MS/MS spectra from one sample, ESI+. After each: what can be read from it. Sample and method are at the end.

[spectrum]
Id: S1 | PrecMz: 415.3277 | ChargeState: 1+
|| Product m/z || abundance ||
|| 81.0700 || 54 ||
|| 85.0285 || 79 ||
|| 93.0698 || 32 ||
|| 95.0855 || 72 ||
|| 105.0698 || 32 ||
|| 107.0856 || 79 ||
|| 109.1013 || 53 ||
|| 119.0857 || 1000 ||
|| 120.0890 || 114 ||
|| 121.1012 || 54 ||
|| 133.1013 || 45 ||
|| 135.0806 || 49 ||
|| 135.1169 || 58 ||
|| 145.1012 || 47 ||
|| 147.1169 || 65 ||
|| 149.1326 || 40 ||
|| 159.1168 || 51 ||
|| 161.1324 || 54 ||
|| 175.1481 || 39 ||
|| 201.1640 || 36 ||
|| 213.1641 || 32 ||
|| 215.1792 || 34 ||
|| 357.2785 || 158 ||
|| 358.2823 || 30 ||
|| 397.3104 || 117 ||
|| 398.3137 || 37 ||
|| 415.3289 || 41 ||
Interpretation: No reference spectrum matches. Formula: undetermined. By mass alone: 161.1324 C12H17+, 159.1168 C12H15+, 147.1169 C11H15+, 135.1169 C10H15+, 121.1012 C9H13+, 119.0857 C9H11+, 109.1013 C8H13+, 107.0856 C8H11+, 95.0855 C7H11+, 85.0285 C4H5O2+, 81.0700 C6H9+. Retention time: 5.0 min.

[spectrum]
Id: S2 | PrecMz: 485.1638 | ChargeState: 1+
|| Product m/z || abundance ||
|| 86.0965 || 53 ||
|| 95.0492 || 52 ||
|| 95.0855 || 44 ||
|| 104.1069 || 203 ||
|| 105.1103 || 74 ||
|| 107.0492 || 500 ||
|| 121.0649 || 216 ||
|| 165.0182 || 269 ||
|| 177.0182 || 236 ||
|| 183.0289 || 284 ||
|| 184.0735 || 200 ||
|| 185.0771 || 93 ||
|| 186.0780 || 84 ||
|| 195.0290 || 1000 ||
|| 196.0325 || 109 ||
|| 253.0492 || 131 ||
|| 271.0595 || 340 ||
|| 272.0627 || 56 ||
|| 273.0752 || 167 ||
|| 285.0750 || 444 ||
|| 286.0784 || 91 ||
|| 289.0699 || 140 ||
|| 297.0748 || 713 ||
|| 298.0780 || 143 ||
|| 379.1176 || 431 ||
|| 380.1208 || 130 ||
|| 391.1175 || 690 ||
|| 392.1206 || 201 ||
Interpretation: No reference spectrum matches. Formula: undetermined. By mass alone: 104.1069 C5H14NO+, 86.0965 C5H12N+. Retention time: 5.0 min.

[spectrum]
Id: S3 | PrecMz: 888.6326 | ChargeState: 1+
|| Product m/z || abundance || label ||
|| 60.0811 || 33 ||  ||
|| 86.0965 || 115 || C5H12N+ ||
|| 104.1070 || 908 || C5H14NO+ ||
|| 105.1104 || 48 ||  ||
|| 125.0000 || 36 ||  ||
|| 184.0735 || 1000 || C5H15NO4P+ ||
|| 185.0771 || 57 ||  ||
|| 478.3292 || 73 ||  ||
|| 496.3400 || 442 || C24H51NO7P+ ||
|| 497.3434 || 137 ||  ||
Interpretation: Best ion formula, uncertain: C48H91NO11P+. This scan alone may not settle the call. (p = 0.73). Retention time: 5.2 min.

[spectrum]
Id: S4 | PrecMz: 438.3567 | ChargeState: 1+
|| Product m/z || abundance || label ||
|| 57.0703 || 79 || C4H9+ ||
|| 62.0604 || 180 || C2H8NO+ ||
|| 67.0545 || 31 ||  ||
|| 69.0701 || 47 || C5H9+ ||
|| 71.0858 || 69 || C5H11+ ||
|| 81.0700 || 95 || C6H9+ ||
|| 83.0856 || 43 || C6H11+ ||
|| 85.1012 || 47 || C6H13+ ||
|| 87.0441 || 44 || C4H7O2+ ||
|| 95.0855 || 109 || C7H11+ ||
|| 97.1012 || 37 ||  ||
|| 107.0854 || 32 ||  ||
|| 109.1012 || 72 || C8H13+ ||
|| 123.1168 || 34 ||  ||
|| 155.0103 || 98 ||  ||
|| 268.2625 || 73 || C17H34NO+ (loss of C9H14O3) ||
|| 285.2417 || 52 || C17H33O3+ (loss of C9H15NO) ||
|| 299.2571 || 1000 || C18H35O3+ (loss of C8H13NO) ||
|| 379.2237 || 46 ||  ||
Interpretation: Best ion formula, uncertain: C26H48NO4+. This scan alone may not settle the call. (p = 0.76). Retention time: 5.0 min.

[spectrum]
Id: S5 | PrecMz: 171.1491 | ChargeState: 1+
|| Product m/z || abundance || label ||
|| 55.0547 || 69 || C4H7+ (loss of C5H12N2O) ||
|| 69.0705 || 36 || C5H9+ (loss of C4H10N2O) ||
|| 72.0446 || 526 || C3H6NO+ (loss of C6H13N) ||
|| 83.0857 || 184 || C6H11+ (loss of C3H8N2O) ||
|| 86.0973 || 42 || C5H12N+ (loss of C4H7NO) ||
|| 89.0709 || 842 || C3H9N2O+ (loss of C6H10) ||
|| 90.0749 || 34 ||  ||
|| 100.1130 || 50 || C6H14N+ (loss of C3H5NO) ||
|| 109.1023 || 38 || C8H13+ (loss of CH6N2O) ||
|| 126.0927 || 34 ||  ||
|| 131.0854 || 78 ||  ||
|| 150.0162 || 45 ||  ||
|| 171.1491 || 1000 || C9H19N2O+ (precursor) ||
Interpretation: Ion C9H19N2O+, likely [M+H]+ of C9H18N2O; structure open. (p = 0.89). Retention time: 5.1 min.
Structure candidates for C9H18N2O [M+H]+, most likely first: 3-Cyclohexyl-1,1-dimethylurea, CN(C)C(=O)NC1CCCCC1, p=0.48 | not listed, p=0.52

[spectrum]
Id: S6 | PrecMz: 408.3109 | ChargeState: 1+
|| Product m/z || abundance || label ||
|| 81.0699 || 68 || C6H9+ ||
|| 95.0854 || 67 || C7H11+ ||
|| 107.0855 || 70 || C8H11+ ||
|| 109.1012 || 54 || C8H13+ ||
|| 121.1012 || 76 || C9H13+ ||
|| 133.1013 || 59 || C10H13+ ||
|| 135.1169 || 84 || C10H15+ ||
|| 147.1169 || 76 || C11H15+ ||
|| 149.1324 || 52 || C11H17+ ||
|| 159.1167 || 67 || C12H15+ ||
|| 161.1324 || 77 || C12H17+ ||
|| 175.1481 || 60 || C13H19+ ||
|| 195.1380 || 47 || C12H19O2+ ||
|| 213.1638 || 86 || C16H21+ (loss of C8H21NO4) ||
|| 215.1793 || 69 || C16H23+ (loss of C8H19NO4) ||
|| 221.1535 || 56 || C14H21O2+ (loss of C10H21NO2) ||
|| 227.1790 || 46 ||  ||
|| 247.1687 || 62 || C16H23O2+ (loss of C8H19NO2) ||
|| 319.2411 || 95 || C24H31+ (loss of H11NO4) ||
|| 337.2519 || 436 || C24H33O+ (loss of H9NO3) ||
|| 338.2553 || 130 ||  ||
|| 339.2672 || 87 ||  ||
|| 355.2628 || 1000 || C24H35O2+ (loss of 2 H2O + NH3) ||
|| 356.2663 || 291 ||  ||
|| 357.2783 || 677 ||  ||
|| 373.2734 || 358 || C24H37O3+ (loss of H2O + NH3) ||
|| 374.2768 || 112 ||  ||
|| 408.3108 || 81 || C24H42NO4+ (precursor) ||
Interpretation: Tentatively 7alpha-hydroxy-3-oxo-5beta-cholan-24-oate, CC(CCC(=O)O)C1CCC2C3C(O)CC4CC(=O)CCC4(C)C3CCC12C or a related isomer (C24H38O4, [M+NH4]+). (p = 0.69). Retention time: 5.0 min.
Structure candidates for C24H38O4 [M+NH4]+, most likely first: 7alpha-hydroxy-3-oxo-5beta-cholan-24-oate, CC(CCC(=O)O)C1CCC2C3C(O)CC4CC(=O)CCC4(C)C3CCC12C, p=0.42 | 12alpha-hydroxy-3-oxo-5beta-cholan-24-oate, CC(CCC(=O)O)C1CCC2C3CCC4CC(=O)CCC4(C)C3CC(O)C12C, p=0.24 | 3beta-Hydroxy-11-oxo-5beta-cholan-24-oic Acid, CC(CCC(=O)O)C1CCC2C3CCC4CC(O)CCC4(C)C3C(=O)CC12C, p=0.06 | CC(CCC(=O)O)C1CCC2C3CC(=O)C4CC(O)CCC4(C)C3CCC12C, p=0.05 | not listed, p=0.23

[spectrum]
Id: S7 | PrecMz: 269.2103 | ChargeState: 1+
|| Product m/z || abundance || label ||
|| 55.0183 || 116 || C3H3O+ ||
|| 55.0546 || 140 || C4H7+ ||
|| 57.0703 || 169 || C4H9+ ||
|| 67.0545 || 170 || C5H7+ ||
|| 69.0701 || 228 || C5H9+ ||
|| 81.0700 || 374 || C6H9+ (loss of C10H20O3) ||
|| 83.0856 || 150 || C6H11+ (loss of C10H18O3) ||
|| 85.1012 || 111 || C6H13+ (loss of C10H16O3) ||
|| 93.0698 || 191 || C7H9+ (loss of C9H20O3) ||
|| 95.0856 || 336 || C7H11+ (loss of C9H18O3) ||
|| 97.1012 || 165 || C7H13+ (loss of C9H16O3) ||
|| 107.0855 || 148 || C8H11+ (loss of C8H18O3) ||
|| 109.1013 || 263 || C8H13+ (loss of C8H16O3) ||
|| 113.0962 || 115 || C7H13O+ (loss of C9H16O2) ||
|| 121.1013 || 238 || C9H13+ (loss of C7H16O3) ||
|| 123.1169 || 214 || C9H15+ (loss of C7H14O3) ||
|| 125.0964 || 449 || C8H13O+ (loss of C8H16O2) ||
|| 131.0493 || 651 ||  ||
|| 135.1169 || 201 || C10H15+ (loss of C6H14O3) ||
|| 141.1274 || 215 || C9H17O+ (loss of C7H12O2) ||
|| 149.0983 || 107 ||  ||
|| 155.1067 || 1000 || C9H15O2+ (loss of C7H14O) ||
|| 156.1125 || 105 ||  ||
|| 167.0339 || 881 ||  ||
|| 205.1986 || 133 ||  ||
|| 223.2090 || 216 ||  ||
|| 233.1903 || 100 || C16H25O+ (loss of 2 H2O) ||
|| 251.2007 || 257 || C16H27O2+ (loss of H2O) ||
Interpretation: A weak lead: FA 16:2;O, C16H28O3, [M+H]+. (p = 0.51). Retention time: 5.2 min.

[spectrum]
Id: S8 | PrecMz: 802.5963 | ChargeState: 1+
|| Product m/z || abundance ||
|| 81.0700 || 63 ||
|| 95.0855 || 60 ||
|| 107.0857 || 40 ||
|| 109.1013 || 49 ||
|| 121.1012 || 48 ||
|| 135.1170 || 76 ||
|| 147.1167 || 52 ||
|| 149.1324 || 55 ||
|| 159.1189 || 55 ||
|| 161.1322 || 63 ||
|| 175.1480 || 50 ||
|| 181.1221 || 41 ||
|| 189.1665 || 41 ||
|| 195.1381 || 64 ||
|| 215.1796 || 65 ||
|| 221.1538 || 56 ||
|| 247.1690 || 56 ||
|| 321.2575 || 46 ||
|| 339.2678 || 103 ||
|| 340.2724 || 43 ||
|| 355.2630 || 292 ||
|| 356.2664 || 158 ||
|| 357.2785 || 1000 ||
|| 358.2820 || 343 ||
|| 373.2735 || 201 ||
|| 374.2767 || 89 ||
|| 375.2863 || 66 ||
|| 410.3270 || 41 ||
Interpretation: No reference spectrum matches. Formula: undetermined. By mass alone: 161.1322 C12H17+, 149.1324 C11H17+, 147.1167 C11H15+, 135.1170 C10H15+, 95.0855 C7H11+, 81.0700 C6H9+. Retention time: 5.1 min.

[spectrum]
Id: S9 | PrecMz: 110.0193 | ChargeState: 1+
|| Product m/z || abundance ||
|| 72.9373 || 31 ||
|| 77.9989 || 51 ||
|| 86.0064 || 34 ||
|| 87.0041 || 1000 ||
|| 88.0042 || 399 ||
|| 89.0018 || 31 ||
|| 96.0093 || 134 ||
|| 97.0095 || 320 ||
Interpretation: Probably not a sample metabolite as such: magnesium adduct ion, MgC2H4N3O+. This scan alone may not settle the call. (p = 0.89). Retention time: 5.0 min.

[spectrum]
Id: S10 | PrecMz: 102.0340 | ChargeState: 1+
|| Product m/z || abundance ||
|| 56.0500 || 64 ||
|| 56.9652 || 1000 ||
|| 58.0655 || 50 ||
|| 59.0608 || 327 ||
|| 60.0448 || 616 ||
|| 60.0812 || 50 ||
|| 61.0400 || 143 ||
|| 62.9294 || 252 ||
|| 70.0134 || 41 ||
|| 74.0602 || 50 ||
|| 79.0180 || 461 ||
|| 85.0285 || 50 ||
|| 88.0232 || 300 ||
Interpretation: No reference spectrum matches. Formula: undetermined. Retention time: 5.2 min.

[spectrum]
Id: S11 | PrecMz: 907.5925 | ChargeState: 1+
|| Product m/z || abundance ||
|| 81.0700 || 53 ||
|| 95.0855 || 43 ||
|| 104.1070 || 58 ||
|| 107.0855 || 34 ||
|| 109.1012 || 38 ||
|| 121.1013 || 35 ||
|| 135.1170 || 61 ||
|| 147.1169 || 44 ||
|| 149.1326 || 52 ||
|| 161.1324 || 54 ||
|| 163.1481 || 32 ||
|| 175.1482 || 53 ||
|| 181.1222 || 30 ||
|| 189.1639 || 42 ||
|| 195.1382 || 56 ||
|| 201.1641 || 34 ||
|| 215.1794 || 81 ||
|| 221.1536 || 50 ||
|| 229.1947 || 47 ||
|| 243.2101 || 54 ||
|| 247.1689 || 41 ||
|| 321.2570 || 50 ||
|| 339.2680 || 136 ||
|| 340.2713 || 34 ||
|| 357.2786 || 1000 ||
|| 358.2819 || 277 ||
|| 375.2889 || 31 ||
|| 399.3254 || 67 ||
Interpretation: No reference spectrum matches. Formula: undetermined. By mass alone: 161.1324 C12H17+, 149.1326 C11H17+, 135.1170 C10H15+, 104.1070 C5H14NO+, 81.0700 C6H9+. Retention time: 5.1 min.

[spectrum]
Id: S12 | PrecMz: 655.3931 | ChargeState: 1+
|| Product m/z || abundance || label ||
|| 81.0700 || 33 ||  ||
|| 95.0855 || 39 ||  ||
|| 321.1301 || 33 ||  ||
|| 321.1463 || 46 || C19H22NaO3+ ||
|| 321.1820 || 1000 || C20H26NaO2+ ||
|| 322.1853 || 219 ||  ||
|| 339.1547 || 33 ||  ||
|| 339.1930 || 695 || C20H28NaO3+ ||
|| 340.1967 || 151 ||  ||
Interpretation: Best ion formula, uncertain: C40H56NaO6+. (p = 0.75). Retention time: 5.1 min.

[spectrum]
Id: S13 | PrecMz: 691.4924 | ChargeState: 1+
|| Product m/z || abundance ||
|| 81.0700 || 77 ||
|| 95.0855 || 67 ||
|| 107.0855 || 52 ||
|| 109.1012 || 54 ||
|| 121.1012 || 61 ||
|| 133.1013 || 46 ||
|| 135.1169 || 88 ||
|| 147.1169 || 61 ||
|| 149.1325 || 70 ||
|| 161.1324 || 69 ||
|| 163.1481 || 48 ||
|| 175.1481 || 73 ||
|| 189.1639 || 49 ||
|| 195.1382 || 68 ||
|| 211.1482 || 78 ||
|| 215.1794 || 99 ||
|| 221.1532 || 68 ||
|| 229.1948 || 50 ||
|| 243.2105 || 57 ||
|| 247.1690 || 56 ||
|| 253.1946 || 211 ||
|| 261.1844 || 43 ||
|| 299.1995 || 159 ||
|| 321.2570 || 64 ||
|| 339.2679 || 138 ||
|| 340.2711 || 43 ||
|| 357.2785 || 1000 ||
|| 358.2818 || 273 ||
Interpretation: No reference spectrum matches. Tentative formulas, best first: C44H67O6+ (92% of fragment height). By mass alone: 161.1324 C12H17+, 149.1325 C11H17+, 147.1169 C11H15+, 135.1169 C10H15+, 121.1012 C9H13+, 109.1012 C8H13+, 107.0855 C8H11+, 95.0855 C7H11+, 81.0700 C6H9+. Retention time: 5.1 min.

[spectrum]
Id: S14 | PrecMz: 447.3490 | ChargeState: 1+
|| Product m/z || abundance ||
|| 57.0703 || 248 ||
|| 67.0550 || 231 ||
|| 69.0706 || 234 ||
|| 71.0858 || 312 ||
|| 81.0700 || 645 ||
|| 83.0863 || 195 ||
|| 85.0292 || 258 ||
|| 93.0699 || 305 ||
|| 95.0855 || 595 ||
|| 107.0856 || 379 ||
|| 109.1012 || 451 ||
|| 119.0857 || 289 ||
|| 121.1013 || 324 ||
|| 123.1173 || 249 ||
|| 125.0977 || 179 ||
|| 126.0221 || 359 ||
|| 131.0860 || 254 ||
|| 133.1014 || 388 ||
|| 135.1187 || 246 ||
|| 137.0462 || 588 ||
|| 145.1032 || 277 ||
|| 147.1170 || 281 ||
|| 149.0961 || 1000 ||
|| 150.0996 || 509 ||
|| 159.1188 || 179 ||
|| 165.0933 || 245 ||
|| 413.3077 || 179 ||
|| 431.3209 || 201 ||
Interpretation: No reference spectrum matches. Formula: undetermined. By mass alone: 147.1170 C11H15+, 133.1014 C10H13+, 131.0860 C10H11+, 123.1173 C9H15+, 121.1013 C9H13+, 119.0857 C9H11+, 109.1012 C8H13+, 107.0856 C8H11+, 95.0855 C7H11+, 93.0699 C7H9+, 85.0292 C4H5O2+, 83.0863 C6H11+, 81.0700 C6H9+, 71.0858 C5H11+, 69.0706 C5H9+, 67.0550 C5H7+, 57.0703 C4H9+. Retention time: 5.1 min.

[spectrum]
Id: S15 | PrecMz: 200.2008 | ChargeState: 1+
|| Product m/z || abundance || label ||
|| 57.0704 || 85 || C4H9+ (loss of C8H17NO) ||
|| 69.0707 || 23 || C5H9+ (loss of C7H17NO) ||
|| 71.0863 || 22 || C5H11+ (loss of C7H15NO) ||
|| 74.0608 || 20 || C3H8NO+ (loss of C9H18) ||
|| 74.0967 || 148 || C4H12N+ (loss of C8H14O) ||
|| 81.0704 || 21 || C6H9+ (loss of C6H17NO) ||
|| 83.0863 || 18 || C6H11+ (loss of C6H15NO) ||
|| 88.0757 || 179 || C4H10NO+ (loss of C8H16) ||
|| 95.0864 || 49 || C7H11+ (loss of C5H15NO) ||
|| 100.0767 || 62 || C5H10NO+ (loss of C7H16) ||
|| 102.0914 || 121 || C5H12NO+ (loss of C7H14) ||
|| 105.0706 || 31 ||  ||
|| 107.0868 || 50 ||  ||
|| 109.1018 || 18 || C8H13+ (loss of C4H13NO) ||
|| 114.0563 || 62 ||  ||
|| 119.0871 || 47 ||  ||
|| 121.1022 || 23 ||  ||
|| 128.1448 || 25 ||  ||
|| 128.9520 || 23 ||  ||
|| 131.0869 || 25 ||  ||
|| 131.9760 || 52 ||  ||
|| 135.9461 || 20 ||  ||
|| 145.1013 || 91 ||  ||
|| 146.9632 || 44 ||  ||
|| 149.9865 || 19 ||  ||
|| 159.1190 || 64 ||  ||
|| 177.9814 || 19 ||  ||
|| 200.2011 || 1000 || C12H26NO+ (precursor) ||
Interpretation: Ion C12H26NO+, likely [M+H]+ of C12H25NO; structure open. (p = 0.90). Retention time: 5.1 min.
Structure candidates for C12H25NO [M+H]+, most likely first: Dodecanamide, CCCCCCCCCCCC(N)=O, p=0.38 | N,N-Dimethyldecanamide, CCCCCCCCCC(=O)N(C)C, p=0.06 | not listed, p=0.56

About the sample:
Sample origin: Mus musculus
Acquired on: Q-Exactive
Preparation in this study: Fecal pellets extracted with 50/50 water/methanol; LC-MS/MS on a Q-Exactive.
Extract: 50/50 water/methanol
Latitude and longitude as deposited: 32.84 N, 117.26 W
Dose: 4 weeks
Material: feces
Genotype: LDLR knockout
Medium: high-fat diet
Cage: 9
Time: collection 6
Treatment: intermittent hypoxia (IHH)
Setting: In chamber
Dataset: Mouse Fecal Metabolites
